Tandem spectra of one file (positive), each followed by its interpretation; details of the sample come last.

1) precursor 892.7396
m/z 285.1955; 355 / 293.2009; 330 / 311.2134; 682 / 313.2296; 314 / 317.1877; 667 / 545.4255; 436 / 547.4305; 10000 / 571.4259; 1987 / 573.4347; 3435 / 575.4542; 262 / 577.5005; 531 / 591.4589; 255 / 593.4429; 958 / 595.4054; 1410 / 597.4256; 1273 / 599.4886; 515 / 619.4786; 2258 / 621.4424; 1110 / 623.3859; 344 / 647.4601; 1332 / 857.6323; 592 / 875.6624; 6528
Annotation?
The ion is C57H98NO6+. A better scan would help confirm this. tR 1579 s.

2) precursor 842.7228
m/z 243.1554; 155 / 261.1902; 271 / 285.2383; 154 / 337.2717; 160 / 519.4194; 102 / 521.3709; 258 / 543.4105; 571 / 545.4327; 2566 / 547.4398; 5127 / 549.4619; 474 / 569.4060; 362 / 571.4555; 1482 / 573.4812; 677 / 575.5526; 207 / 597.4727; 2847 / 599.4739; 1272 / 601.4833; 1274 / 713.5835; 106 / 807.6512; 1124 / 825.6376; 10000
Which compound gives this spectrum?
The ion is C53H96NO6+. A better scan would help confirm this. Some main peaks are unassigned, so the spectrum may be mixed. tR 1582 s.

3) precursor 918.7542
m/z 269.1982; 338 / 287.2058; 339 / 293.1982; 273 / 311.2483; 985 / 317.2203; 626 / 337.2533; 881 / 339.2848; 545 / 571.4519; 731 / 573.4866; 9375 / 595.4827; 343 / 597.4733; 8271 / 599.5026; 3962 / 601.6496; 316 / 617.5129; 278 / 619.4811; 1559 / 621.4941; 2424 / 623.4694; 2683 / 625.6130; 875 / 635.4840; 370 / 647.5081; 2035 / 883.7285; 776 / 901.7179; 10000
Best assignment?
The ion is C59H100NO6+. Class: Glycerolipids. tR 1582 s.

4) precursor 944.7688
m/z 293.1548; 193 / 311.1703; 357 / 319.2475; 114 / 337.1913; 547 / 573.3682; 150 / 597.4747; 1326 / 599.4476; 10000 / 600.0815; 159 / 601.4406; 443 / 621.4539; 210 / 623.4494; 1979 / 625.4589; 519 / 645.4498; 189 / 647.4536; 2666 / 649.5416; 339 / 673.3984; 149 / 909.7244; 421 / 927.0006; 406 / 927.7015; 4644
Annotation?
The ion is C61H102NO6+. Class: Glycerolipids. A better scan would help confirm this. tR 1584 s.

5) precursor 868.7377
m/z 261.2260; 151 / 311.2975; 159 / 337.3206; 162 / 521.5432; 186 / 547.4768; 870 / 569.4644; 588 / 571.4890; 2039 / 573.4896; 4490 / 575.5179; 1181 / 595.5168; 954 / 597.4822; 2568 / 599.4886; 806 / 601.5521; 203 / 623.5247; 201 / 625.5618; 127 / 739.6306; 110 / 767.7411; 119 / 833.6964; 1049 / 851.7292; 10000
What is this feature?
The ion is C55H98NO6+. tR 1586 s.

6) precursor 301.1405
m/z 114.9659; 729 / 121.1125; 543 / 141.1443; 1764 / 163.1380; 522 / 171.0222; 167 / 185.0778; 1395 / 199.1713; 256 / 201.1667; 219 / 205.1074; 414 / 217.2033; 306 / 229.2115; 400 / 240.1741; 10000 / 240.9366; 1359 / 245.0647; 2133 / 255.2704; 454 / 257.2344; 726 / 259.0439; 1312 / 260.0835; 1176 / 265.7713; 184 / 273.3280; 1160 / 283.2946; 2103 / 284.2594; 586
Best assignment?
The ion is C16H22NaO4+. This ion alone may not settle the call. Some main peaks are unassigned, so the spectrum may be mixed. tR 1587 s.

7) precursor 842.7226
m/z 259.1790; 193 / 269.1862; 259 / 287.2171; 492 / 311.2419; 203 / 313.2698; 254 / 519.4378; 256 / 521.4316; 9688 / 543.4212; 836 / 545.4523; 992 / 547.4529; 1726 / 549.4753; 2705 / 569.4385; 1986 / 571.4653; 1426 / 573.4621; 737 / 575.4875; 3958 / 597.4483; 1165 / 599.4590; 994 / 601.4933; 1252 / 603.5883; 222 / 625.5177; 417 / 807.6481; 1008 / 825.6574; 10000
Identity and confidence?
Ion formula probably C53H96NO6+. Some main peaks are unassigned, so the spectrum may be mixed. tR 1591 s.

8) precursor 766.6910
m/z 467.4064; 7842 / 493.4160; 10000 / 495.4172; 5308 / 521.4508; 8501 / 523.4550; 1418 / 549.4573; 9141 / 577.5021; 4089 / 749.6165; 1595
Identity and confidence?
The ion is C47H92NO6+. Some main peaks are unassigned, so the spectrum may be mixed. tR 1591 s.

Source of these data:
Acquired on: LTQ Velos ETD
Method: LC-MS/MS lipidomics, positive mode
Run type: pooled QC
Project: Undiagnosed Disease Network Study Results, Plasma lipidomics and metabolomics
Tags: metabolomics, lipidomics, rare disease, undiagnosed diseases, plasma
